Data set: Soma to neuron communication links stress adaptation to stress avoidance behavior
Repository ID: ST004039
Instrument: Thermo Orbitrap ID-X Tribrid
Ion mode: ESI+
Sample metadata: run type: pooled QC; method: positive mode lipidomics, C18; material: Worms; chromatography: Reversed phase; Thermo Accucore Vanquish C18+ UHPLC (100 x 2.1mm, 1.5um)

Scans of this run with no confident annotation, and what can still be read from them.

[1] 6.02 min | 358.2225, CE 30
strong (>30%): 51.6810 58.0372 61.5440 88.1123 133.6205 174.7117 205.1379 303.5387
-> Tentative composition C18H32NO6+. Another ion of the same compound would help confirm this. Much of the strong signal is not assigned to this ion. The spectrum may be mixed.

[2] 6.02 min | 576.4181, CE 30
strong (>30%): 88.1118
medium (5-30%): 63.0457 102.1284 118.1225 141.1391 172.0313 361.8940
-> Low-mass fragments fit 118.1225 C6H16NO+, 88.1118 C5H14N+. The spectrum may be mixed.

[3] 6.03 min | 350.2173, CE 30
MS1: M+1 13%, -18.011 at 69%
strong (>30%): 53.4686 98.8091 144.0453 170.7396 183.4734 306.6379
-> Ion formula C16H32NO7+; adduct and structure open. This scan alone may not settle the call. Much of the strong signal is not assigned to this ion.

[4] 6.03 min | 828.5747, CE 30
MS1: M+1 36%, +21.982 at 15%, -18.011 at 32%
strong (>30%): 184.0732 [C5H15NO4P+]
weak (<5%): 185.0766 828.5707 [precursor]
-> Tentative composition C45H83NO10P+. Estimated probability 0.53.

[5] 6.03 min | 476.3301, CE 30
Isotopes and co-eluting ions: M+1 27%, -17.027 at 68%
strong (>30%): 347.1761 [C20H28O3P+ (C8H19N lost)] 403.2416
medium (5-30%): 84.9714 88.1121 99.0439 129.9923 166.8434 291.1165 345.8048 459.3038
-> Tentative composition C28H47NO3P+. Likely class: Benzene and substituted derivatives. This scan alone may not settle the call. Estimated probability 0.70.
Ranked candidates for C28H43O3P [M+NH4]+: bis(2,4-ditert-butylphenyl) hydrogen phosphite, CC(C)(C)c1ccc(OP(O)Oc2ccc(C(C)(C)C)cc2C(C)(C)C)c(C(C)(C)C)c1: 0.28; not listed: 0.72

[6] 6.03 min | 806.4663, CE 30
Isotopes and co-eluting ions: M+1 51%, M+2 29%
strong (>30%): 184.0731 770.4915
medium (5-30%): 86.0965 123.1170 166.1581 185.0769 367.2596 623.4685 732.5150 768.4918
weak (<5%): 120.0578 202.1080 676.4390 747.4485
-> Low-mass fragments fit 123.1170 C9H15+, 86.0965 C5H12N+.

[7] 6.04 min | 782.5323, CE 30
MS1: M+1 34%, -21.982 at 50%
strong (>30%): 184.0732 [C5H15NO4P+]
-> Tentative composition C43H77NO9P+.

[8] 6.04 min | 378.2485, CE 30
strong (>30%): 57.0337 [C3H5O+] 69.0706 [C5H9+] 97.0646 [C6H9O+] 99.0356 99.0442 [C5H7O2+] 113.0593 [C6H9O2+] 131.0705 [C6H11O3+]
-> Tentative composition C18H36NO7+. Estimated probability 0.71. The spectrum may be mixed.

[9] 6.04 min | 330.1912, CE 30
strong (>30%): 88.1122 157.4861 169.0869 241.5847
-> Tentative composition C16H28NO6+. The spectrum may be mixed.

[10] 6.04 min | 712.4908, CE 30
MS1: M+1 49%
strong (>30%): 184.0732 [C5H15NO4P+]
weak (<5%): 86.0963 184.0522
-> Tentative composition C39H71NO8P+.

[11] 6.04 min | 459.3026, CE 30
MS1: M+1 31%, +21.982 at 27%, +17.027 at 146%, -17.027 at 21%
strong (>30%): 291.1145 [C16H20O3P+ (C12H24 lost)] 347.1770 [C20H28O3P+ (C8H16 lost)]
medium (5-30%): 403.2389 [C24H36O3P+ (C4H8 lost)]
weak (<5%): 57.0698 [C4H9+] 59.0605 235.0510 [C12H12O3P+]
-> Tentative composition C28H44O3P+. Likely class: Benzene and substituted derivatives. Estimated probability 0.78.
Ranked candidates for C28H43O3P [M+H]+: bis(2,4-ditert-butylphenyl) hydrogen phosphite, CC(C)(C)c1ccc(OP(O)Oc2ccc(C(C)(C)C)cc2C(C)(C)C)c(C(C)(C)C)c1: 0.45; not listed: 0.55

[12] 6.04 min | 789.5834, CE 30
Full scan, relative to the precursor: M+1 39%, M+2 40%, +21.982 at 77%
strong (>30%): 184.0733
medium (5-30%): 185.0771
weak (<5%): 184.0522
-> Tentative composition C43H83NO9P+.

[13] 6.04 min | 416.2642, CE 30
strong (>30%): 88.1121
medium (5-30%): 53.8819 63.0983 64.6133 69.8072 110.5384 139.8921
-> Tentative composition C21H38NO7+. Another ion of the same compound would help confirm this. Much of the strong signal is not assigned to this ion. The spectrum may be mixed.

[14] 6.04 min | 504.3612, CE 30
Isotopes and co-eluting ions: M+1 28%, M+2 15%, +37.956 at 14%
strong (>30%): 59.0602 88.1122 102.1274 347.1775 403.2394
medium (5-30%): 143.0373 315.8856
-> Low-mass fragments fit 102.1274 C6H16N+, 88.1122 C5H14N+, 59.0602 C2H7N2+.

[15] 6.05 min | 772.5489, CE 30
strong (>30%): 184.0731 [C5H15NO4P+]
medium (5-30%): 105.0697 [C8H9+] 119.0853 [C9H11+] 146.9821 589.4255 643.4775
weak (<5%): 86.0960 [C5H12N+] 93.0700 95.0854 [C7H11+] 117.0694 131.0858 133.1018 359.2592
-> Probably PC 34:3;O, C42H78NO9P, as [M+H]+. Estimated probability 0.75. The spectrum may be mixed.

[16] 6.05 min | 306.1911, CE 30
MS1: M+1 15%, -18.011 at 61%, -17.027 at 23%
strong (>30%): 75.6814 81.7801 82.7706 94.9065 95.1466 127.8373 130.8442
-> Tentative composition C14H28NO6+. This scan alone may not settle the call. Much of the strong signal is not assigned to this ion.

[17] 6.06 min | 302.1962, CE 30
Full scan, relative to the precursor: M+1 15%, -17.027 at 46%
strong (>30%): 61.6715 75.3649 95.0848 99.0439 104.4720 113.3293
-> Tentative composition C15H28NO5+. This scan alone may not settle the call. Much of the strong signal is not assigned to this ion.

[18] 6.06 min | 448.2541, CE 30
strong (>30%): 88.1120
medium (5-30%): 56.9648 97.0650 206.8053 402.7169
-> Low-mass fragments fit 97.0650 C6H9O+, 88.1120 C5H14N+. The spectrum may be mixed.

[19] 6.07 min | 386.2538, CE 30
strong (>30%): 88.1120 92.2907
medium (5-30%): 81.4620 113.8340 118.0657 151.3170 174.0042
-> Tentative composition C20H36NO6+. This scan alone may not settle the call. The spectrum may be mixed.
